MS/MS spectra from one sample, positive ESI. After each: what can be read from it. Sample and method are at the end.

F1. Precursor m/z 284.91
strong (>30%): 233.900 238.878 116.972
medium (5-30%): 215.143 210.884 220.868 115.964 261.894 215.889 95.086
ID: Reads as inorganic or metal-containing ion. tR 6.8 min.

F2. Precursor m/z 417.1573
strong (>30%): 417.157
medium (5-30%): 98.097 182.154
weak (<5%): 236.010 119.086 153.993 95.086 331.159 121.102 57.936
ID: Fragments with one fitting formula: 119.086 C9H11+, 98.097 C6H12N+, 95.086 C7H11+. tR 6.9 min.

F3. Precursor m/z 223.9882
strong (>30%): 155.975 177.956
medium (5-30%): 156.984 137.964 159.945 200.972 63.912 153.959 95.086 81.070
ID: Reads as inorganic or metal-containing ion. tR 6.9 min.

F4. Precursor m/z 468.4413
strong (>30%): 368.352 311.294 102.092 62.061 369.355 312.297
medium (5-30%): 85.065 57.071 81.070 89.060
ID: Fragments with one fitting formula: 102.092 C5H12NO+, 89.060 C4H9O2+, 85.065 C5H9O+, 81.070 C6H9+, 62.061 C2H8NO+. tR 6.7 min.

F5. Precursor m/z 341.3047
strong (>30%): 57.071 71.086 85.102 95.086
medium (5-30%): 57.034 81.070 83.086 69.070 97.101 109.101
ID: Fragments with one fitting formula: 109.101 C8H13+, 97.101 C7H13+, 95.086 C7H11+, 85.102 C6H13+, 83.086 C6H11+, 81.070 C6H9+, 71.086 C5H11+, 69.070 C5H9+. tR 6.7 min.

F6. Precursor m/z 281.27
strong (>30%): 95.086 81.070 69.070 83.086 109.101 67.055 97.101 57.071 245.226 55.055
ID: Fragments with one fitting formula: 81.070 C6H9+, 69.070 C5H9+, 67.055 C5H7+, 57.071 C4H9+. tR 6.7 min.

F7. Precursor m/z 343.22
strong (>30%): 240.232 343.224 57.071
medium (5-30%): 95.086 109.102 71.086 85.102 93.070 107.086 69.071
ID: Fragments with one fitting formula: 109.102 C8H13+, 107.086 C8H11+, 95.086 C7H11+, 93.070 C7H9+, 85.102 C6H13+, 71.086 C5H11+, 69.071 C5H9+. tR 6.8 min.

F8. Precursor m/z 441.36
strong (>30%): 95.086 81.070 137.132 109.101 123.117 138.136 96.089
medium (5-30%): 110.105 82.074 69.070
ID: Fragments with one fitting formula: 137.132 C10H17+, 123.117 C9H15+, 109.101 C8H13+, 95.086 C7H11+, 81.070 C6H9+, 69.070 C5H9+. tR 6.8 min.

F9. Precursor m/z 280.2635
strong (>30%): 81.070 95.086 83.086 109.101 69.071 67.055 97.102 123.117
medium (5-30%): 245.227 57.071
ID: Fragments with one fitting formula: 123.117 C9H15+, 109.101 C8H13+, 97.102 C7H13+, 95.086 C7H11+, 83.086 C6H11+, 81.070 C6H9+, 69.071 C5H9+, 67.055 C5H7+. tR 6.8 min.

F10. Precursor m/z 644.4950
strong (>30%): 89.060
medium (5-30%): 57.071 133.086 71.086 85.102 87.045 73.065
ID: Fragments with one fitting formula: 133.086 C6H13O3+, 89.060 C4H9O2+, 87.045 C4H7O2+, 85.102 C6H13+, 73.065 C4H9O+, 71.086 C5H11+. Often a marker: 133.086 (polyethylene glycol unit), 89.060 (polyethylene glycol unit); isomers are possible. tR 6.7 min.

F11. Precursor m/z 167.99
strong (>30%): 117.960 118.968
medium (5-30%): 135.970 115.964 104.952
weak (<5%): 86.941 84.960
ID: Reads as inorganic or metal-containing ion. tR 6.8 min.

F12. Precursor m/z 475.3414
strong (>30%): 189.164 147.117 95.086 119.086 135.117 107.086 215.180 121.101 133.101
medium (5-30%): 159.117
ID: Fragments with one fitting formula: 159.117 C12H15+, 147.117 C11H15+, 135.117 C10H15+, 133.101 C10H13+, 121.101 C9H13+, 119.086 C9H11+, 107.086 C8H11+, 95.086 C7H11+. tR 6.9 min.

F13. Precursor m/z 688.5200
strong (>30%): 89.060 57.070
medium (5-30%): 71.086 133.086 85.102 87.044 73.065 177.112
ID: Fragments with one fitting formula: 133.086 C6H13O3+, 89.060 C4H9O2+, 87.044 C4H7O2+, 85.102 C6H13+, 73.065 C4H9O+, 71.086 C5H11+, 57.070 C4H9+. Often a marker: 133.086 (polyethylene glycol unit), 89.060 (polyethylene glycol unit); isomers are possible. tR 6.7 min.

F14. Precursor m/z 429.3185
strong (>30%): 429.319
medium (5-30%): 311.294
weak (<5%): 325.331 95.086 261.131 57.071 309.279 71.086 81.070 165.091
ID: Fragments with one fitting formula: 95.086 C7H11+, 81.070 C6H9+, 71.086 C5H11+, 57.071 C4H9+. tR 6.6 min.

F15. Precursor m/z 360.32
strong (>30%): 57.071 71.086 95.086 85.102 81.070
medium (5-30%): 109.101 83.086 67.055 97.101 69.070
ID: A weak lead: MG 18:0, C21H42O4, [M+H]+. What was isolated is the M+1 isotope of that ion. tR 6.7 min.

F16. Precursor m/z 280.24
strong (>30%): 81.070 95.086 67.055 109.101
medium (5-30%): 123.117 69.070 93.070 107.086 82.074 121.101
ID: Fragments with one fitting formula: 123.117 C9H15+, 121.101 C9H13+, 109.101 C8H13+, 107.086 C8H11+, 95.086 C7H11+, 93.070 C7H9+, 81.070 C6H9+, 69.070 C5H9+, 67.055 C5H7+. tR 6.6 min.

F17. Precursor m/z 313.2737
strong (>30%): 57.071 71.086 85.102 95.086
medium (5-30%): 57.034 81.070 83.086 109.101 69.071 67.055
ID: Fragments with one fitting formula: 109.101 C8H13+, 95.086 C7H11+, 85.102 C6H13+, 83.086 C6H11+, 81.070 C6H9+, 71.086 C5H11+, 69.071 C5H9+, 67.055 C5H7+. tR 6.5 min.

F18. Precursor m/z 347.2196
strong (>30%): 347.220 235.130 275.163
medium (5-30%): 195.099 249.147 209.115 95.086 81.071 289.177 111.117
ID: Fragments with one fitting formula: 111.117 C8H15+, 95.086 C7H11+. tR 6.9 min.

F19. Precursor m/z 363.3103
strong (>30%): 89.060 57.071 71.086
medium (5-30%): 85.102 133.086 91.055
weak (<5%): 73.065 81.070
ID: Fragments with one fitting formula: 133.086 C6H13O3+, 91.055 C7H7+, 89.060 C4H9O2+, 85.102 C6H13+, 71.086 C5H11+. Often a marker: 89.060 (polyethylene glycol unit); isomers are possible. tR 6.8 min.

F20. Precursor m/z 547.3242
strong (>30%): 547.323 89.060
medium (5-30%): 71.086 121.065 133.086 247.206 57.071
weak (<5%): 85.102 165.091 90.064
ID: Fragments with one fitting formula: 133.086 C6H13O3+, 121.065 C8H9O+, 89.060 C4H9O2+, 85.102 C6H13+, 71.086 C5H11+. Often a marker: 133.086 (polyethylene glycol unit), 89.060 (polyethylene glycol unit); isomers are possible. tR 6.5 min.

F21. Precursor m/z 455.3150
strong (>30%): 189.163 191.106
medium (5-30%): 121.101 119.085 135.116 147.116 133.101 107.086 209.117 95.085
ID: Fragments with one fitting formula: 133.101 C10H13+, 121.101 C9H13+, 119.085 C9H11+, 107.086 C8H11+, 95.085 C7H11+. tR 6.7 min.

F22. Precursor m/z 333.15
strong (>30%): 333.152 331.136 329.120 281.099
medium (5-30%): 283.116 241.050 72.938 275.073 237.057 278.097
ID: Reads as iron adduct ion (FeC16H27N3O+). This scan alone may not settle the call. tR 6.9 min.

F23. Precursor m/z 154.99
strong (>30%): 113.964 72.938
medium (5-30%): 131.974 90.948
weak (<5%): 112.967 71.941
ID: Reads as inorganic or metal-containing ion. tR 6.6 min.

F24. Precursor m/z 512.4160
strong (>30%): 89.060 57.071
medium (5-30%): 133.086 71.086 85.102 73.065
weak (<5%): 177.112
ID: Fragments with one fitting formula: 133.086 C6H13O3+, 89.060 C4H9O2+, 85.102 C6H13+, 73.065 C4H9O+, 71.086 C5H11+. Often a marker: 133.086 (polyethylene glycol unit), 89.060 (polyethylene glycol unit); isomers are possible. tR 6.8 min.

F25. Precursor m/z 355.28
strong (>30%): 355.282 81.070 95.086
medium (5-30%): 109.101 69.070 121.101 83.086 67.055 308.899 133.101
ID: Fragments with one fitting formula: 133.101 C10H13+, 121.101 C9H13+, 109.101 C8H13+, 95.086 C7H11+, 83.086 C6H11+, 81.070 C6H9+, 69.070 C5H9+, 67.055 C5H7+. tR 6.9 min.

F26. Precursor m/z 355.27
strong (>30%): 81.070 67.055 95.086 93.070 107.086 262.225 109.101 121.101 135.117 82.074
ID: Fragments with one fitting formula: 135.117 C10H15+, 121.101 C9H13+, 109.101 C8H13+, 107.086 C8H11+, 95.086 C7H11+, 93.070 C7H9+, 81.070 C6H9+, 67.055 C5H7+. tR 6.5 min.

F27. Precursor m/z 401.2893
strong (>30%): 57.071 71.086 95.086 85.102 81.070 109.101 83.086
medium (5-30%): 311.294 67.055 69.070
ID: Fragments with one fitting formula: 109.101 C8H13+, 95.086 C7H11+, 85.102 C6H13+, 83.086 C6H11+, 81.070 C6H9+, 71.086 C5H11+, 69.070 C5H9+, 67.055 C5H7+. tR 6.5 min.

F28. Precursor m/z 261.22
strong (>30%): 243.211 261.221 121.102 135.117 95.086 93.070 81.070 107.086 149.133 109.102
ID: Fragments with one fitting formula: 149.133 C11H17+, 135.117 C10H15+, 121.102 C9H13+, 109.102 C8H13+, 107.086 C8H11+, 95.086 C7H11+, 93.070 C7H9+, 81.070 C6H9+. tR 6.9 min.

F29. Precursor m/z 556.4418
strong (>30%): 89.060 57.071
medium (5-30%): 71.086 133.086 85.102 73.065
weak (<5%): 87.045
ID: Fragments with one fitting formula: 133.086 C6H13O3+, 89.060 C4H9O2+, 85.102 C6H13+, 73.065 C4H9O+, 71.086 C5H11+. Often a marker: 133.086 (polyethylene glycol unit), 89.060 (polyethylene glycol unit); isomers are possible. tR 6.8 min.

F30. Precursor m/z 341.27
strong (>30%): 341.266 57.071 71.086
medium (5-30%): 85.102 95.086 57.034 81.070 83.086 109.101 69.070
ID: Fragments with one fitting formula: 109.101 C8H13+, 95.086 C7H11+, 85.102 C6H13+, 83.086 C6H11+, 81.070 C6H9+, 71.086 C5H11+, 69.070 C5H9+. tR 6.8 min.

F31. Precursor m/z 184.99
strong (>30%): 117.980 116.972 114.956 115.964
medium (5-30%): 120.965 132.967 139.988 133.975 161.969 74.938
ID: Reads as inorganic or metal-containing ion. tR 6.8 min.

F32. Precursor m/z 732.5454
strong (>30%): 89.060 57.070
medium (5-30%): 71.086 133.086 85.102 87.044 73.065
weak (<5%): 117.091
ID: Fragments with one fitting formula: 133.086 C6H13O3+, 89.060 C4H9O2+, 87.044 C4H7O2+, 85.102 C6H13+, 73.065 C4H9O+, 71.086 C5H11+, 57.070 C4H9+. Often a marker: 133.086 (polyethylene glycol unit), 89.060 (polyethylene glycol unit); isomers are possible. tR 6.7 min.

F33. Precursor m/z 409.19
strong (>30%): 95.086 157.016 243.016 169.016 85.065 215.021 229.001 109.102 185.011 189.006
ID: Reads as metal adduct ion. tR 6.5 min.

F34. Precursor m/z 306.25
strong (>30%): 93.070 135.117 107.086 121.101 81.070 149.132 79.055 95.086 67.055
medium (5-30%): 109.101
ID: Fragments with one fitting formula: 109.101 C8H13+, 95.086 C7H11+, 93.070 C7H9+, 81.070 C6H9+, 79.055 C6H7+, 67.055 C5H7+. tR 6.6 min.

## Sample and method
Species: Euphorbiaceae
MS platform: Q-Exactive Plus
Preparation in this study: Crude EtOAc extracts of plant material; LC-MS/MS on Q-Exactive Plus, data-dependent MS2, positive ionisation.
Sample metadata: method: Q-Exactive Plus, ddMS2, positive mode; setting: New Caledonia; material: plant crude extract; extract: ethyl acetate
Project: New Caledonian Euphorbiaceae part2
